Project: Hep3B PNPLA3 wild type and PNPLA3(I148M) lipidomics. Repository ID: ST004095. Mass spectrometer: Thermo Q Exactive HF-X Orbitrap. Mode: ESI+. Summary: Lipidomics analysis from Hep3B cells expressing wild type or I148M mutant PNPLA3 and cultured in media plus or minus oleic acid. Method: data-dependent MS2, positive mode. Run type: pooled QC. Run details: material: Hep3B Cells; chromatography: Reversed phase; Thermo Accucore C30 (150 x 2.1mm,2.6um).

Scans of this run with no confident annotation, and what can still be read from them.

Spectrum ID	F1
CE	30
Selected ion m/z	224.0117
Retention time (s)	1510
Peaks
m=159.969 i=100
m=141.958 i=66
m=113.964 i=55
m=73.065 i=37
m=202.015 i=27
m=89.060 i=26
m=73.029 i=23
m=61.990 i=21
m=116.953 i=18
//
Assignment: No confident match or formula. The spectrum may be mixed.

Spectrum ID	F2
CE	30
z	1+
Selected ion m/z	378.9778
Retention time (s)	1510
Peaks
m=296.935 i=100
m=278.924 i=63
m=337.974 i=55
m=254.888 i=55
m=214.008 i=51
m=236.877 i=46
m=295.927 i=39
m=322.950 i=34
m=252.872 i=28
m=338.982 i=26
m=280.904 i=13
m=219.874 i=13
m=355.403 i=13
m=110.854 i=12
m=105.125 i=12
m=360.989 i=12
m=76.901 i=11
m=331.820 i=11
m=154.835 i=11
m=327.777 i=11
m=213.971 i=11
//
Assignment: Likely inorganic or metal-containing ion. (p = 0.80) The spectrum may be mixed.

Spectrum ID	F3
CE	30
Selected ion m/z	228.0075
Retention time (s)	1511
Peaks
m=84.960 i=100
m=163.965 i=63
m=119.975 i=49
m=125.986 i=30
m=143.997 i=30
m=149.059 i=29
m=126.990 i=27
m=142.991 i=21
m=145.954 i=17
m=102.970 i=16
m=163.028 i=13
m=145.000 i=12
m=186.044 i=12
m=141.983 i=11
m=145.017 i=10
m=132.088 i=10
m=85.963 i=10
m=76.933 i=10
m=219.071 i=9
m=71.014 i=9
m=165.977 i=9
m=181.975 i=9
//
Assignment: Likely inorganic or metal-containing ion. (p = 0.80) The spectrum may be mixed.

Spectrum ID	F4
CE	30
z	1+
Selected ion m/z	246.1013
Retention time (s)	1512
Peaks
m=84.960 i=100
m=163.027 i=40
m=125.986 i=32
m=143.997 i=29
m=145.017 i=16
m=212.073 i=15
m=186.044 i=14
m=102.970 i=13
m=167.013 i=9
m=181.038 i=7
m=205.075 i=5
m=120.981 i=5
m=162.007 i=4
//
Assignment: Likely calcium adduct ion: CaC9H20NO4+. (p = 0.85)

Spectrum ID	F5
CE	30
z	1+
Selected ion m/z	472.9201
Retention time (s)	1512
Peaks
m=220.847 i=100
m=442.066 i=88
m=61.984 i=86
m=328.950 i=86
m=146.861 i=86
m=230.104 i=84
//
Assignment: Likely inorganic or metal-containing ion. (p = 0.65)

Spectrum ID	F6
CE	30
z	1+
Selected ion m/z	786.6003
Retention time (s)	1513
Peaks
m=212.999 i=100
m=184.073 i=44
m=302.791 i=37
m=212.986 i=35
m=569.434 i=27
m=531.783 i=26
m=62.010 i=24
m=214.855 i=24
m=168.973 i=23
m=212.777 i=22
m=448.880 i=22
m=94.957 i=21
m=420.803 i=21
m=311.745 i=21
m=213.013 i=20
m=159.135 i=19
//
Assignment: Tentative composition C44H85NO8P+. Some main peaks are unassigned, so the spectrum may be mixed.

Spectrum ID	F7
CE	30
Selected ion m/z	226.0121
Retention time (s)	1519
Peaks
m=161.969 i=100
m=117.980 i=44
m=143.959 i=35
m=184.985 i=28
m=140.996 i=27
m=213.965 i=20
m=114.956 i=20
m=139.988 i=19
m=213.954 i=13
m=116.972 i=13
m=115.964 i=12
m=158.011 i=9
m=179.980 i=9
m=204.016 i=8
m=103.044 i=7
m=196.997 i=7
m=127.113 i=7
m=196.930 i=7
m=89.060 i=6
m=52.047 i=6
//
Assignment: Likely inorganic or metal-containing ion. (p = 0.80)

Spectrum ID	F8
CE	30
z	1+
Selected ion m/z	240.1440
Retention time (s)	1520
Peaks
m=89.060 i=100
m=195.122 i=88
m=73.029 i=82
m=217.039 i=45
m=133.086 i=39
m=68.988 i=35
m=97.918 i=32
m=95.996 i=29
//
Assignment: Tentative composition C9H22NO6+. This spectrum alone may not be enough to confirm it. The spectrum may be mixed.

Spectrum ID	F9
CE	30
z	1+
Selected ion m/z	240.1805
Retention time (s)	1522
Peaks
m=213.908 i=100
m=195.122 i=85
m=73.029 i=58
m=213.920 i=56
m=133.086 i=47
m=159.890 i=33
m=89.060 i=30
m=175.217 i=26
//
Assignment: Tentative composition C10H26NO5+. This spectrum alone may not be enough to confirm it. Some main peaks are unassigned, so the spectrum may be mixed. The spectrum may be mixed.

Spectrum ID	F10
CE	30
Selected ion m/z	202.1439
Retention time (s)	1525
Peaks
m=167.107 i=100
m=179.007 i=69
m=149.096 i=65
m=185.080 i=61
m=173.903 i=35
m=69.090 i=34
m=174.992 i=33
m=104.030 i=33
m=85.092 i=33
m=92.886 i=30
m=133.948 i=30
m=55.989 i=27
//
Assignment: Ion formula C10H20NO3+; adduct and structure open. This scan alone may not settle the call. The spectrum may be mixed.

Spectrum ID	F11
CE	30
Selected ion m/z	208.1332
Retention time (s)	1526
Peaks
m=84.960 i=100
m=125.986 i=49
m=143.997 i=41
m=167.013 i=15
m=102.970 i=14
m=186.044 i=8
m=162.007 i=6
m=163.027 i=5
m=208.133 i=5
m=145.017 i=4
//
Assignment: Tentative composition C12H18NO2+. This spectrum alone may not be enough to confirm it. Some main peaks are unassigned, so the spectrum may be mixed. The spectrum may be mixed.

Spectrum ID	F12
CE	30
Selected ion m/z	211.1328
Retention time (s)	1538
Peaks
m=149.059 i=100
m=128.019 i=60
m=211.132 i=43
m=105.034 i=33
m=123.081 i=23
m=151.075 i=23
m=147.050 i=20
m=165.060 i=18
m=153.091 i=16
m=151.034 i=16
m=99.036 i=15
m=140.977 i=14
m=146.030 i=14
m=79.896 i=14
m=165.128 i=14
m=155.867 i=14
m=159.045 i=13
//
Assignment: Tentative composition C12H19O3+. This spectrum alone may not be enough to confirm it. (p = 0.80) The spectrum may be mixed.
Peak assignments: m/z 211.132 C12H19O3+ (precursor); m/z 165.128 C11H17O+ (loss of CH2O2); m/z 153.091 C9H13O2+ (loss of C3H6O); m/z 151.075 C9H11O2+ (loss of C3H8O); m/z 149.059 C9H9O2+ (loss of C3H10O); m/z 123.081 C8H11O+ (loss of C4H8O2); m/z 105.034 C7H5O+ (loss of C5H14O2)

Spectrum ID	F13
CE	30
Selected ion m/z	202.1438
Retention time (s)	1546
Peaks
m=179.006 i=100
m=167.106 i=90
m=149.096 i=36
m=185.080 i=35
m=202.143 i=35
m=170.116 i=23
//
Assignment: Ion C10H20NO3+, likely [M+NH4]+ of C10H16O3; structure open. The spectrum may be mixed.

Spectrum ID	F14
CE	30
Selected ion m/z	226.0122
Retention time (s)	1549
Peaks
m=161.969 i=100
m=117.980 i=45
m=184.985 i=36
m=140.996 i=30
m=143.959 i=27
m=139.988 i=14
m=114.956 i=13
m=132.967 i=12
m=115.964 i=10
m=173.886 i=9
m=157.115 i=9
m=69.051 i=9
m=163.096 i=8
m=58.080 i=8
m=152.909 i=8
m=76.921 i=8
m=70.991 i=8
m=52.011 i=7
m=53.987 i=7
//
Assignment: Likely inorganic or metal-containing ion. (p = 0.80) The spectrum may be mixed.

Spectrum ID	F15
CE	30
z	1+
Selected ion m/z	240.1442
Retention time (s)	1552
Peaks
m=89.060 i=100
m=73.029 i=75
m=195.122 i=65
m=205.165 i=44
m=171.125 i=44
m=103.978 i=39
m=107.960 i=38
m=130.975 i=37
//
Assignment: Tentatively 2-[2-[2-(2-hydroxyethoxy)ethoxy]ethoxy]ethyl formate, O=COCCOCCOCCOCCO (C9H18O6, [M+NH4]+). Class: Carboxylic acids and derivatives. This scan alone may not settle the call. (p = 0.67) The spectrum may be mixed.
Candidates for C9H18O6 [M+NH4]+, with the chance of each: 2-[2-[2-(2-hydroxyethoxy)ethoxy]ethoxy]ethyl formate, O=COCCOCCOCCOCCO, p=67%; none of these, p=33%
Peak assignments: m/z 195.122 C8H19O5+ (loss of CH3NO); m/z 89.060 C4H9O2+ (loss of C5H13NO4); m/z 73.029 C3H5O2+ (loss of C6H17NO4)

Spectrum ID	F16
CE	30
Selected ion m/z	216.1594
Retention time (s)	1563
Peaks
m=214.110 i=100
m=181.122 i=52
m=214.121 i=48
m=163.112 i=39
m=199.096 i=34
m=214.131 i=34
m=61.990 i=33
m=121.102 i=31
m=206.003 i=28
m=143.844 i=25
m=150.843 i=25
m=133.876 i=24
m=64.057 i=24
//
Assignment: No annotation. The spectrum may be mixed.

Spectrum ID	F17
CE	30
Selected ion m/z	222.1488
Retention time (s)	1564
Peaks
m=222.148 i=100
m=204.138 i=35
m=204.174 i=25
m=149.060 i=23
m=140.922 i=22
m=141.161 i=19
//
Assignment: Tentative composition C13H20NO2+. The spectrum may be mixed.

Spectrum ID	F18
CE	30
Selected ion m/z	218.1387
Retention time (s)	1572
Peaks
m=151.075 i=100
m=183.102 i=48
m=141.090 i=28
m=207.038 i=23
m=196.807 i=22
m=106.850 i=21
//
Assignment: Precursor loses H2O + NH3 to 183.102. Tentative formulas, best first: C10H20NO4+ 0.34. The spectrum may be mixed.

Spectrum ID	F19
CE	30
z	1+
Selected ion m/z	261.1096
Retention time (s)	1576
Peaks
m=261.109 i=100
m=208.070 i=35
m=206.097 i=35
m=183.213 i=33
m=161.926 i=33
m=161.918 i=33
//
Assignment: Ion formula C10H22KO5+; adduct and structure open. This ion alone may not settle the call.

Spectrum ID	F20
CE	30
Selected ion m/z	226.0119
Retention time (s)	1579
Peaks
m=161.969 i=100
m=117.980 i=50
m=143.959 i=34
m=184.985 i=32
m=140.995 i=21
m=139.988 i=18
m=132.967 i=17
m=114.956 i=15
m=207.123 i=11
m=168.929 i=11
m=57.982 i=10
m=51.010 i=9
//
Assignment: Likely inorganic or metal-containing ion. (p = 0.80) The spectrum may be mixed.

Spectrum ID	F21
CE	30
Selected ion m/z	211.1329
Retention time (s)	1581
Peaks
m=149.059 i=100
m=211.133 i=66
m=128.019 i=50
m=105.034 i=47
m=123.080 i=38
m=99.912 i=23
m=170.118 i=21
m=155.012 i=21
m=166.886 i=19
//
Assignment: Tentative composition C12H19O3+. This spectrum alone may not be enough to confirm it. (p = 0.75) The spectrum may be mixed.
Peak assignments: m/z 211.133 C12H19O3+ (precursor); m/z 149.059 C9H9O2+ (loss of C3H10O); m/z 123.080 C8H11O+ (loss of C4H8O2); m/z 105.034 C7H5O+ (loss of C5H14O2)

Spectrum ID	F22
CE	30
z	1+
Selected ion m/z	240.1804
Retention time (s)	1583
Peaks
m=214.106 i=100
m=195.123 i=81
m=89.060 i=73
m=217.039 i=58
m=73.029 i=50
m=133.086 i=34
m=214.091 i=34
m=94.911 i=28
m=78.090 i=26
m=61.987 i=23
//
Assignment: Ion formula C10H26NO5+; adduct and structure open. This scan alone may not settle the call. Some main peaks are unassigned, so the spectrum may be mixed. The spectrum may be mixed.
